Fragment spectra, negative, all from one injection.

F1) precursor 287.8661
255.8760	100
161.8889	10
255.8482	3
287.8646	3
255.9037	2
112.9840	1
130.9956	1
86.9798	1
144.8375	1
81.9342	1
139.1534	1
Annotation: Likely inorganic or metal-containing ion. This scan alone may not settle the call. RT = 1940 s CE 21.5.

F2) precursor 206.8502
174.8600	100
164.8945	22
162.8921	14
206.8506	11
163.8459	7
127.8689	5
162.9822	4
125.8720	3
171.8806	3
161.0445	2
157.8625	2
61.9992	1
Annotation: Likely inorganic or metal-containing ion. The spectrum may be mixed. RT = 1940 s CE 21.5.

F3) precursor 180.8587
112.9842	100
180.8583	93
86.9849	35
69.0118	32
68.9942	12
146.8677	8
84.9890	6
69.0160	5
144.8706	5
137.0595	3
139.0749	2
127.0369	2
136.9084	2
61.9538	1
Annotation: Likely inorganic or metal-containing ion. The spectrum may be mixed. RT = 1941 s CE 21.5.

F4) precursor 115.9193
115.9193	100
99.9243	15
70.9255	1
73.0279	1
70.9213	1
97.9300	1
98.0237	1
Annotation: Likely inorganic or metal-containing ion. This scan alone may not settle the call. RT = 1941 s CE 21.5.

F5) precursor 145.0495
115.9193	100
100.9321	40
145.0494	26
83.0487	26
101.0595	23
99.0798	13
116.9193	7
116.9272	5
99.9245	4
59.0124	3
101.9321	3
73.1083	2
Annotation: Likely inorganic or metal-containing ion. This scan alone may not settle the call. The spectrum may be mixed. RT = 1942 s CE 21.5.

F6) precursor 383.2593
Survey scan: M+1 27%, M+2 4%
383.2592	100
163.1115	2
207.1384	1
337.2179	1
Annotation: Likely formula C25H36O3 ([M-H]-, ion C25H35O3-). Class: Benzene and substituted derivatives. RT = 1943 s CE 21.5.
Peaks:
207.1384 C13H19O2- loss of C12H16O
337.2179 C23H29O2- loss of C2H6O
383.2592 C25H35O3- precursor

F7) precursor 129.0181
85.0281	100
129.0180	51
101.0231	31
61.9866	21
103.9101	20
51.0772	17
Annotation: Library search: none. Formula: undetermined. Mass differences fit CO to 101.0231, CO2 to 85.0281. The spectrum may be mixed. RT = 1944 s CE 21.5.

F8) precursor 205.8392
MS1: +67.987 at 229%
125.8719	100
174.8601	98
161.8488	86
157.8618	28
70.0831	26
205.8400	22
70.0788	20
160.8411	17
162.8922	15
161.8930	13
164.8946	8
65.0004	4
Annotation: Likely inorganic or metal-containing ion. RT = 1944 s CE 21.5.

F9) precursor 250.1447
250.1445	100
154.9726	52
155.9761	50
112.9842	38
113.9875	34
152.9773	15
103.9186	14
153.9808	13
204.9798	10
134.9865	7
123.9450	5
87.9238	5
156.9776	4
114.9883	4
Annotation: Likely inorganic or metal-containing ion. The spectrum may be mixed. RT = 1944 s CE 21.5.

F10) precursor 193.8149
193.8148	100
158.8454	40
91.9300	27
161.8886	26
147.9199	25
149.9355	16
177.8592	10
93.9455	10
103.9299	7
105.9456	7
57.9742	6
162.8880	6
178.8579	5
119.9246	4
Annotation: Likely inorganic or metal-containing ion. The spectrum may be mixed. RT = 1944 s CE 21.5.

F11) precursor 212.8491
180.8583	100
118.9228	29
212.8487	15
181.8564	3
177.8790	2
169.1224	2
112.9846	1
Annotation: Likely inorganic or metal-containing ion. The spectrum may be mixed. RT = 1945 s CE 21.5.

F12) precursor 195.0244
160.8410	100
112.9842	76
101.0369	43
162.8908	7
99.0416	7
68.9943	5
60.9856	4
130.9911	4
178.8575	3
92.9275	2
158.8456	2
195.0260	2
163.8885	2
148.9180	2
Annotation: Likely inorganic or metal-containing ion. RT = 1945 s CE 21.5.

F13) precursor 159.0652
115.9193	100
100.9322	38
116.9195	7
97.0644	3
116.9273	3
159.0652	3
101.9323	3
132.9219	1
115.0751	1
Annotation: Likely inorganic or metal-containing ion. The spectrum may be mixed. RT = 1945 s CE 21.5.

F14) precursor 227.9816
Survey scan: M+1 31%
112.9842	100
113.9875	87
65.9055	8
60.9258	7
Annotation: Likely inorganic or metal-containing ion. This scan alone may not settle the call. RT = 1946 s CE 21.5.

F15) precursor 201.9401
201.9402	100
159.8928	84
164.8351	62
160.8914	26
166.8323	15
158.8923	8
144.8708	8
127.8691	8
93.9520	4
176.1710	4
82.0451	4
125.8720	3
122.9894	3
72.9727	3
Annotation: Likely inorganic or metal-containing ion. The spectrum may be mixed. RT = 1946 s CE 21.5.

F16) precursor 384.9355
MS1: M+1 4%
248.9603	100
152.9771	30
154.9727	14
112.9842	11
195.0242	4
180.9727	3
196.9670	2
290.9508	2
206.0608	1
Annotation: Likely inorganic or metal-containing ion. RT = 1947 s CE 21.5.

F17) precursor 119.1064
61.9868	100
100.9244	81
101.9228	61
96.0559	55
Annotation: Likely inorganic or metal-containing ion. This scan alone may not settle the call. The spectrum may be mixed. RT = 1947 s CE 21.5.

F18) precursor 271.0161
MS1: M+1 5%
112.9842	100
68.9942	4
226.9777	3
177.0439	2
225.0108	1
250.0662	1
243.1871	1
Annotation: Likely inorganic or metal-containing ion. RT = 1948 s CE 21.5.

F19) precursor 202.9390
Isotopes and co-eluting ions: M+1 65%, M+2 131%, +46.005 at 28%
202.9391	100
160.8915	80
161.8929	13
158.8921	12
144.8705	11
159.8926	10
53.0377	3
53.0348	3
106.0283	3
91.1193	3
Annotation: Likely inorganic or metal-containing ion. RT = 1949 s CE 21.5.

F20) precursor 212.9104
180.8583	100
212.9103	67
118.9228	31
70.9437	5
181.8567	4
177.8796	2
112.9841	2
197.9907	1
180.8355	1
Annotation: Likely inorganic or metal-containing ion. The spectrum may be mixed. RT = 1950 s CE 21.5.

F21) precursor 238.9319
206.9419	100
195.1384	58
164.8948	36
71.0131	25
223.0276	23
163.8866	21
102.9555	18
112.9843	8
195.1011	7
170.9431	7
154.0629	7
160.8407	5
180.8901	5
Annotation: Likely inorganic or metal-containing ion. The spectrum may be mixed. RT = 1950 s CE 21.5.

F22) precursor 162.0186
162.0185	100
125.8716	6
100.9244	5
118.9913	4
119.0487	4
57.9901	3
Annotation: Likely inorganic or metal-containing ion. This scan alone may not settle the call. The spectrum may be mixed. RT = 1951 s CE 21.5.

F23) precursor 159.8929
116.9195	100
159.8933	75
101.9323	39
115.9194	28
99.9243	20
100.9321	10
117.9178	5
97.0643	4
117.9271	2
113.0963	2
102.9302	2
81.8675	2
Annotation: Likely inorganic or metal-containing ion. The spectrum may be mixed. RT = 1951 s CE 21.5.

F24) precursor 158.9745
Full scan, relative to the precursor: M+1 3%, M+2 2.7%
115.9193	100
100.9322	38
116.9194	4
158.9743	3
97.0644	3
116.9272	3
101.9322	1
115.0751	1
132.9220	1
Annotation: Likely inorganic or metal-containing ion. RT = 1951 s CE 21.5.

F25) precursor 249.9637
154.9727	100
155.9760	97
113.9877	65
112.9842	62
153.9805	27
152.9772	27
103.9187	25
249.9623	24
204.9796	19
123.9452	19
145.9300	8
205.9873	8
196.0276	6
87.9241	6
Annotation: Likely inorganic or metal-containing ion. The spectrum may be mixed. RT = 1952 s CE 21.5.

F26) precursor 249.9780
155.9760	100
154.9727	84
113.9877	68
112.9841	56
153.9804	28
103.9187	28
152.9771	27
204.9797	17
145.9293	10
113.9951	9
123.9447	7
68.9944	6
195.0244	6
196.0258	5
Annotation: Likely inorganic or metal-containing ion. The spectrum may be mixed. RT = 1952 s CE 21.5.

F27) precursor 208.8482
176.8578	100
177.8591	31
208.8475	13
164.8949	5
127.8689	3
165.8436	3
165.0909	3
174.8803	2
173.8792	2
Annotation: Likely inorganic or metal-containing ion. RT = 1952 s CE 21.5.

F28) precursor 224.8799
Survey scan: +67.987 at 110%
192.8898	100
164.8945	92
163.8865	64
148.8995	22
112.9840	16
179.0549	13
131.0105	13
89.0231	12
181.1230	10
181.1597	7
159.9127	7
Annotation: Likely inorganic or metal-containing ion. RT = 1952 s CE 21.5.

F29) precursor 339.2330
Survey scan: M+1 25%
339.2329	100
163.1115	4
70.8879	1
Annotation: Composition C23H31O2-; not identified further. This scan alone may not settle the call. RT = 1953 s CE 21.5.

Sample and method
Source: Solanum lycopersicum
Instrument: Thermo Q Exactive Plus Orbitrap
Treatment: hypoxia (48 h waterlogging)
Method: C30 reversed phase, negative mode
Strain: Moneymaker
Material: roots
Extract: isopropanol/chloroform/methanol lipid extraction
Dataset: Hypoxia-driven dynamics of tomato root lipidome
